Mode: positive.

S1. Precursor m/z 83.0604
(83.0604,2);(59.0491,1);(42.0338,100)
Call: Composition C4H7N2+; not identified further. Estimated probability 0.99. Retention time: 5.2 min. Energy setting: 30.

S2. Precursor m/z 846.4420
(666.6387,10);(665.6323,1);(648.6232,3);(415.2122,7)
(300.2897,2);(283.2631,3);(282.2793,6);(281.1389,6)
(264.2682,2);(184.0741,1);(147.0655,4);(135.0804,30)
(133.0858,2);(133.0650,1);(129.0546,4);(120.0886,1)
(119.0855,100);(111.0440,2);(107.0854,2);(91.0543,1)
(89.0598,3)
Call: Tentative composition C48H64NO12+. This ion alone may not settle the call. Estimated probability 0.70. Retention time: 5.2 min. Energy setting: 30.

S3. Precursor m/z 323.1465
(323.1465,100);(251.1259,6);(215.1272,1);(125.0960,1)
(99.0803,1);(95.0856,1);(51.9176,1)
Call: Assigned ions: 251.1259 C12H20NaO4+, 215.1272 C11H19O4+, 99.0803 C6H11O+, 95.0856 C7H11+. Tentative composition C15H24NaO6+. Estimated probability 0.77. Retention time: 5.2 min. Energy setting: 30.

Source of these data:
Species: Lacticaseibacillus casei
Acquired on: Thermo Orbitrap Exploris 120
Medium: MRS
Time: 2 hours
Treatment: hydrogen peroxide oxidative stress
Dose: 1.5 mM
Method: positive ion mode, reversed phase
Material: bacterial cells
Genotype: evolved strain
Study: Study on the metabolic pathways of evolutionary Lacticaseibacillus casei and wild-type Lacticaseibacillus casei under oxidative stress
